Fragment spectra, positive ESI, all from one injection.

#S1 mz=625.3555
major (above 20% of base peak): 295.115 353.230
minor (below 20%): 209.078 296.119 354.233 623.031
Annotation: No confident formula. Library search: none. Eluted at 7.8 min.

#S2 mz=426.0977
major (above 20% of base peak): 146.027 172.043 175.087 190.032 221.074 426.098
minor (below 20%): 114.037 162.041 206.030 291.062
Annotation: Likely formula C18H23N3O3S3 ([M+H]+, ion C18H24N3O3S3+). Eluted at 7.9 min.
Candidates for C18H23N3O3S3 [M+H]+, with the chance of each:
0.15 CN1C(C(=O)O)CSC1C1CSC(C2CSC(c3ccccc3O)=N2)N1C (in silico)
0.85 none of these
Peak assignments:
426.098 precursor
291.062 C14H15N2OS2+
221.074 C11H13N2OS+
206.030 C7H12NO2S2+
190.032 C10H8NOS+
175.087 C10H11N2O+
172.043 C7H10NO2S+
162.041 C6H12NS2+
146.027 C5H8NO2S+
114.037 C5H8NS+

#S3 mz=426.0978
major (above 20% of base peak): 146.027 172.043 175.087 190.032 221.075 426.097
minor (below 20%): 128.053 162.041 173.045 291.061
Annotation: Likely formula C18H23N3O3S3 ([M+H]+, ion C18H24N3O3S3+). Eluted at 7.9 min.
Candidates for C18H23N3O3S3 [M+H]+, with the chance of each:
0.15 CN1C(C(=O)O)CSC1C1CSC(C2CSC(c3ccccc3O)=N2)N1C (in silico)
0.85 none of these
Peak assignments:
426.097 precursor
291.061 C14H15N2OS2+
221.075 C11H13N2OS+
190.032 C10H8NOS+
175.087 C10H11N2O+
172.043 C7H10NO2S+
162.041 C6H12NS2+
146.027 C5H8NO2S+
128.053 C6H10NS+

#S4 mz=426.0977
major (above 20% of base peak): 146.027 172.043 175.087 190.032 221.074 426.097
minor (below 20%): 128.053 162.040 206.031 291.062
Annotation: Likely formula C18H23N3O3S3 ([M+H]+, ion C18H24N3O3S3+). Eluted at 7.9 min.
Candidates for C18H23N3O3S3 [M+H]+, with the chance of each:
0.15 CN1C(C(=O)O)CSC1C1CSC(C2CSC(c3ccccc3O)=N2)N1C (in silico)
0.85 none of these
Peak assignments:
426.097 precursor
291.062 C14H15N2OS2+
221.074 C11H13N2OS+
206.031 C7H12NO2S2+
190.032 C10H8NOS+
175.087 C10H11N2O+
172.043 C7H10NO2S+
162.040 C6H12NS2+
146.027 C5H8NO2S+
128.053 C6H10NS+

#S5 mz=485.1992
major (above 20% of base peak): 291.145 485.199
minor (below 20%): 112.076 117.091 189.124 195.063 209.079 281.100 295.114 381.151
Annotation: Small ions: 117.091 C6H13O2+, 112.076 C6H10NO+. No confident formula. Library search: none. Eluted at 7.9 min.

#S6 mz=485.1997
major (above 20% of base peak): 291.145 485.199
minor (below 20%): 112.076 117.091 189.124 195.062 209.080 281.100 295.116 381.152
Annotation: Small ions: 117.091 C6H13O2+, 112.076 C6H10NO+. No confident formula. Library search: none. Eluted at 8.0 min.

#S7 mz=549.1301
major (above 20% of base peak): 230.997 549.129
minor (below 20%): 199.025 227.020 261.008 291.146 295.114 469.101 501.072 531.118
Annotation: Neutral losses: H2O to 531.118. Ranked ion formulas (unconfirmed): C23H25N4O10S+ (score 0.13, explains 96%). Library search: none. Eluted at 8.0 min.

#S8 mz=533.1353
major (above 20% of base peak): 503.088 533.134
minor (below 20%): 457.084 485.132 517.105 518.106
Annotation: Neutral losses: CH4S to 485.132. Ranked ion formulas (unconfirmed): C26H26N2NaO7S+ (score 0.30, explains 87%). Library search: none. Eluted at 8.0 min.

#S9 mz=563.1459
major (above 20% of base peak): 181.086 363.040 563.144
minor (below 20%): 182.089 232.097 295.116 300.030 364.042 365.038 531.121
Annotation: No confident formula. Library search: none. Eluted at 8.0 min.

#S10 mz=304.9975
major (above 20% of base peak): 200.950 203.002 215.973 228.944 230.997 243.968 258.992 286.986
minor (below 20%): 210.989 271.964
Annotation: Tentative composition C11H13O4S3+. Eluted at 8.1 min.
Candidates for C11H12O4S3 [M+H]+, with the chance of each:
0.12 CSC1=C(CC(=O)O)C(=O)C(SC)=C(SC)C1=O (in silico)
0.88 none of these
Peak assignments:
286.986 C11H11O3S3+
271.964 C10H8O3S3+•
258.992 C10H11O2S3+
243.968 C9H8O2S3+•
230.997 C9H11OS3+
228.944 C8H5O2S3+
215.973 C8H8OS3+•
203.002 C8H11S3+
200.950 C7H5OS3+

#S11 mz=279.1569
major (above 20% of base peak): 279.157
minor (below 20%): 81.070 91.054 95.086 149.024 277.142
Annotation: Tentative composition C14H24NaO4+. The call may need more than this one scan. Eluted at 8.1 min.

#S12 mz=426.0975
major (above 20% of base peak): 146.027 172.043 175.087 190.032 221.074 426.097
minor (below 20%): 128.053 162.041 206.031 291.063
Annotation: Likely formula C18H23N3O3S3 ([M+H]+, ion C18H24N3O3S3+). Eluted at 8.1 min.
Candidates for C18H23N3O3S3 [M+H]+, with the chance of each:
0.15 CN1C(C(=O)O)CSC1C1CSC(C2CSC(c3ccccc3O)=N2)N1C (in silico)
0.85 none of these
Peak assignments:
426.097 precursor
291.063 C14H15N2OS2+
221.074 C11H13N2OS+
206.031 C7H12NO2S2+
190.032 C10H8NOS+
175.087 C10H11N2O+
172.043 C7H10NO2S+
162.041 C6H12NS2+
146.027 C5H8NO2S+
128.053 C6H10NS+

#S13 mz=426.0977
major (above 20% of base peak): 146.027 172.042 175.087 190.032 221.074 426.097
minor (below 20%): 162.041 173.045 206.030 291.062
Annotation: Likely formula C18H23N3O3S3 ([M+H]+, ion C18H24N3O3S3+). Eluted at 8.1 min.
Candidates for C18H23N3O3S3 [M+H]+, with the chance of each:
0.15 CN1C(C(=O)O)CSC1C1CSC(C2CSC(c3ccccc3O)=N2)N1C (in silico)
0.85 none of these
Peak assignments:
426.097 precursor
291.062 C14H15N2OS2+
221.074 C11H13N2OS+
206.030 C7H12NO2S2+
190.032 C10H8NOS+
175.087 C10H11N2O+
172.042 C7H10NO2S+
162.041 C6H12NS2+
146.027 C5H8NO2S+

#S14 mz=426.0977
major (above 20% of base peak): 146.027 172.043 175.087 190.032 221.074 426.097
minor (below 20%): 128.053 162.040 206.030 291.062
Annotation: Likely formula C18H23N3O3S3 ([M+H]+, ion C18H24N3O3S3+). Eluted at 8.2 min.
Candidates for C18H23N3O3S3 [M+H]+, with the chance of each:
0.15 CN1C(C(=O)O)CSC1C1CSC(C2CSC(c3ccccc3O)=N2)N1C (in silico)
0.85 none of these
Peak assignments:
426.097 precursor
291.062 C14H15N2OS2+
221.074 C11H13N2OS+
206.030 C7H12NO2S2+
190.032 C10H8NOS+
175.087 C10H11N2O+
172.043 C7H10NO2S+
162.040 C6H12NS2+
146.027 C5H8NO2S+
128.053 C6H10NS+

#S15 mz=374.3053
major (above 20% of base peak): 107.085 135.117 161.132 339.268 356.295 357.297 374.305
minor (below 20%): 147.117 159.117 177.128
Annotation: Tentative composition C24H40NO2+. Eluted at 8.3 min.
Candidates, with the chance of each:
0.18 CC(CCC(N)=O)C1CCC2C3CC=C4CC(O)CCC4(C)C3CCC12C as [M+H]+
0.05 CC(CCC(N)=O)C1CCC2C3C(O)CC4CC(O)CCC4(C)C3CCC12C as [M+H-H2O]+
0.04 CC(CCC(N)=O)C1CCC2C3CC(O)C4CC(O)CCC4(C)C3CCC12C as [M+H-H2O]+ (in silico)
0.73 none of these
Peak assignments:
374.305 precursor
356.295 C24H38NO+
339.268 C24H35O+
177.128 C12H17O+
161.132 C12H17+
159.117 C12H15+
147.117 C11H15+
135.117 C10H15+
107.085 C8H11+

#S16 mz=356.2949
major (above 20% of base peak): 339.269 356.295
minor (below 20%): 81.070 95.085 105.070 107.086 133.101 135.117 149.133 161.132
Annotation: Likely formula C24H41NO3 ([M+H-2H2O]+, ion C24H38NO+). Eluted at 8.4 min.
Candidates, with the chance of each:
0.08 CC(CCC(N)=O)C1CCC2C3CC(O)C4CC(O)CCC4(C)C3CCC12C as [M+H-2H2O]+ (in silico)
0.04 CC(CCC(N)=O)C1CCC2C3C(O)CC4CC(O)CCC4(C)C3CCC12C as [M+H-2H2O]+
0.03 CC(CCC(N)=O)C1CCC2C3CC=C4CC(O)CCC4(C)C3CCC12C as [M+H-H2O]+
0.85 none of these
Peak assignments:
356.295 precursor
339.269 C24H35O+
161.132 C12H17+
149.133 C11H17+
135.117 C10H15+
133.101 C10H13+
107.086 C8H11+
105.070 C8H9+
95.085 C7H11+
81.070 C6H9+

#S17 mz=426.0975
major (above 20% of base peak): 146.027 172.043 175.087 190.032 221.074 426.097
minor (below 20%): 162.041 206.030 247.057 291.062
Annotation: Likely formula C18H23N3O3S3 ([M+H]+, ion C18H24N3O3S3+). Eluted at 8.4 min.
Candidates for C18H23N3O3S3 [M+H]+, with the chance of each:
0.15 CN1C(C(=O)O)CSC1C1CSC(C2CSC(c3ccccc3O)=N2)N1C (in silico)
0.85 none of these
Peak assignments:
426.097 precursor
291.062 C14H15N2OS2+
221.074 C11H13N2OS+
206.030 C7H12NO2S2+
190.032 C10H8NOS+
175.087 C10H11N2O+
172.043 C7H10NO2S+
162.041 C6H12NS2+
146.027 C5H8NO2S+

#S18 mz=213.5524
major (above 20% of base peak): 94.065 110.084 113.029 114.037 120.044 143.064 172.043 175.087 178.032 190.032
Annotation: No confident formula. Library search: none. Eluted at 8.4 min.

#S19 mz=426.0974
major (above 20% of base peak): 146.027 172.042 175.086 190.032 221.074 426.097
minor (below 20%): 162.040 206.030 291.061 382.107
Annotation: Likely formula C18H23N3O3S3 ([M+H]+, ion C18H24N3O3S3+). Eluted at 8.4 min.
Candidates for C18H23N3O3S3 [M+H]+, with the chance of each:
0.15 CN1C(C(=O)O)CSC1C1CSC(C2CSC(c3ccccc3O)=N2)N1C (in silico)
0.85 none of these
Peak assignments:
426.097 precursor
382.107 C17H24N3OS3+
291.061 C14H15N2OS2+
221.074 C11H13N2OS+
206.030 C7H12NO2S2+
190.032 C10H8NOS+
175.086 C10H11N2O+
172.042 C7H10NO2S+
162.040 C6H12NS2+
146.027 C5H8NO2S+

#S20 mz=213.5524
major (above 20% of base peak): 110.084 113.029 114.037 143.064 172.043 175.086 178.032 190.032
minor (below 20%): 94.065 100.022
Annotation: No confident formula. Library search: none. Eluted at 8.4 min.

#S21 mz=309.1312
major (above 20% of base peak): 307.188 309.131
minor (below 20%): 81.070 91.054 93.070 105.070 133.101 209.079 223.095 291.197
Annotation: Likely formula C14H22O6 ([M+Na]+, ion C14H22NaO6+). Eluted at 8.5 min.

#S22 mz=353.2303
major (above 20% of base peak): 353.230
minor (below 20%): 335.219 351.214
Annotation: The ion is C18H34NaO5+. This scan alone may not settle the call. Eluted at 8.5 min.

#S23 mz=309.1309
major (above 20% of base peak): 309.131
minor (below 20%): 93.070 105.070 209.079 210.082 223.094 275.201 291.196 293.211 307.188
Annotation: Likely formula C14H22O6 ([M+Na]+, ion C14H22NaO6+). Eluted at 8.6 min.
Peak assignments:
309.131 precursor
223.094 C10H16NaO4+
209.079 C9H14NaO4+
105.070 C8H9+
93.070 C7H9+

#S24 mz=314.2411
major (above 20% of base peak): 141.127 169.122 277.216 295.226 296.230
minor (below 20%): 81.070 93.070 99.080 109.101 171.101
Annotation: Small ions: 109.101 C8H13+, 99.080 C6H11O+, 93.070 C7H9+, 81.070 C6H9+. No confident formula. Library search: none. Eluted at 8.6 min.

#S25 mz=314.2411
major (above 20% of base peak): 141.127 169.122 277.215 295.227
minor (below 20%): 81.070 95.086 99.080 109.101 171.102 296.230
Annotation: Small ions: 109.101 C8H13+, 99.080 C6H11O+, 95.086 C7H11+, 81.070 C6H9+. No confident formula. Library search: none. Eluted at 8.6 min.

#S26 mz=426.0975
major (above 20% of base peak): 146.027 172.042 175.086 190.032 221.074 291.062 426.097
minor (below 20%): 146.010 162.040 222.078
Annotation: Likely formula C18H23N3O3S3 ([M+H]+, ion C18H24N3O3S3+). Eluted at 8.6 min.
Candidates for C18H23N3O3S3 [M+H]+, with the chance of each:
0.15 CN1C(C(=O)O)CSC1C1CSC(C2CSC(c3ccccc3O)=N2)N1C (in silico)
0.85 none of these
Peak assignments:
426.097 precursor
291.062 C14H15N2OS2+
221.074 C11H13N2OS+
190.032 C10H8NOS+
175.086 C10H11N2O+
172.042 C7H10NO2S+
162.040 C6H12NS2+
146.027 C5H8NO2S+
146.010 C5H8NS2+

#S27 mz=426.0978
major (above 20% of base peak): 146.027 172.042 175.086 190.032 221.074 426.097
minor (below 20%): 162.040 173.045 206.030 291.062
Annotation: Likely formula C18H23N3O3S3 ([M+H]+, ion C18H24N3O3S3+). Eluted at 8.7 min.
Candidates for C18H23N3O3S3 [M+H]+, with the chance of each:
0.15 CN1C(C(=O)O)CSC1C1CSC(C2CSC(c3ccccc3O)=N2)N1C (in silico)
0.85 none of these
Peak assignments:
426.097 precursor
291.062 C14H15N2OS2+
221.074 C11H13N2OS+
206.030 C7H12NO2S2+
190.032 C10H8NOS+
175.086 C10H11N2O+
172.042 C7H10NO2S+
162.040 C6H12NS2+
146.027 C5H8NO2S+

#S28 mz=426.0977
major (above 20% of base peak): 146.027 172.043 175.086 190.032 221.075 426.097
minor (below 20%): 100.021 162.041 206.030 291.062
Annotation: Likely formula C18H23N3O3S3 ([M+H]+, ion C18H24N3O3S3+). Eluted at 8.7 min.
Candidates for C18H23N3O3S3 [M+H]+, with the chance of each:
0.15 CN1C(C(=O)O)CSC1C1CSC(C2CSC(c3ccccc3O)=N2)N1C (in silico)
0.85 none of these
Peak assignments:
426.097 precursor
291.062 C14H15N2OS2+
221.075 C11H13N2OS+
206.030 C7H12NO2S2+
190.032 C10H8NOS+
175.086 C10H11N2O+
172.043 C7H10NO2S+
162.041 C6H12NS2+
146.027 C5H8NO2S+
100.021 C4H6NS+

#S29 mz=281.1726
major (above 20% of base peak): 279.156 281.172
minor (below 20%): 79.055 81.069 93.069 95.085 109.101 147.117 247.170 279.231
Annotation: Likely formula C14H26O4 ([M+Na]+, ion C14H26NaO4+). Eluted at 8.7 min.
Candidates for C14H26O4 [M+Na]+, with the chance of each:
0.39 Tetradecanedioic acid, O=C(O)CCCCCCCCCCCCC(=O)O
0.61 none of these
Peak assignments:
281.172 precursor
147.117 C11H15+
109.101 C8H13+
95.085 C7H11+
93.069 C7H9+
81.069 C6H9+
79.055 C6H7+

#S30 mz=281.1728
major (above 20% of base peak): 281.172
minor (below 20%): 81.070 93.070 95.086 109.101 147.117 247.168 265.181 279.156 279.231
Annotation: Likely formula C14H26O4 ([M+Na]+, ion C14H26NaO4+). Eluted at 8.7 min.
Candidates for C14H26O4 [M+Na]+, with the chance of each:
0.39 Tetradecanedioic acid, O=C(O)CCCCCCCCCCCCC(=O)O
0.61 none of these
Peak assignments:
281.172 precursor
147.117 C11H15+
109.101 C8H13+
95.086 C7H11+
93.070 C7H9+
81.070 C6H9+

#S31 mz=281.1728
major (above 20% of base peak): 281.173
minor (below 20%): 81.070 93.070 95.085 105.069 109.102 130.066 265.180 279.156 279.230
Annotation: Likely formula C14H26O4 ([M+Na]+, ion C14H26NaO4+). Eluted at 8.8 min.
Candidates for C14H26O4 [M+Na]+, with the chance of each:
0.38 Tetradecanedioic acid, O=C(O)CCCCCCCCCCCCC(=O)O
0.62 none of these
Peak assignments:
281.173 precursor
109.102 C8H13+
105.069 C8H9+
95.085 C7H11+
93.070 C7H9+
81.070 C6H9+

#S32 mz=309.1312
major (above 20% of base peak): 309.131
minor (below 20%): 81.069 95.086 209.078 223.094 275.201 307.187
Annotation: Likely formula C14H22O6 ([M+Na]+, ion C14H22NaO6+). Eluted at 8.8 min.
Peak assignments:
309.131 precursor
223.094 C10H16NaO4+
209.078 C9H14NaO4+
95.086 C7H11+
81.069 C6H9+

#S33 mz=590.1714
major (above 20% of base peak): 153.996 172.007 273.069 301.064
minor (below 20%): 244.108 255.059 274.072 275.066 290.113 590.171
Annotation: Tentative composition C29H28N5O7S+. Eluted at 8.9 min.
Peak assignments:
590.171 precursor
255.059 C14H11N2OS+
244.108 C13H14N3O2+
172.007 C6H6NO3S+
153.996 C6H4NO2S+

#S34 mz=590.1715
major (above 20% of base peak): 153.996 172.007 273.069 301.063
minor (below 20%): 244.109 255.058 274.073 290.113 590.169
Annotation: Tentative composition C29H28N5O7S+. Eluted at 8.9 min.
Peak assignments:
590.169 precursor
301.063 C15H13N2O3S+
255.058 C14H11N2OS+
244.109 C13H14N3O2+
172.007 C6H6NO3S+
153.996 C6H4NO2S+

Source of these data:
Organism or sample type: Burkholderia cenocepacia
Acquired on: impact II
Strain: K56-2
Method: positive mode, impact II
Medium: synthetic CF sputum medium (SCFM2)
Genotype: hmgA mutant (pyomelanin-producing)
Study: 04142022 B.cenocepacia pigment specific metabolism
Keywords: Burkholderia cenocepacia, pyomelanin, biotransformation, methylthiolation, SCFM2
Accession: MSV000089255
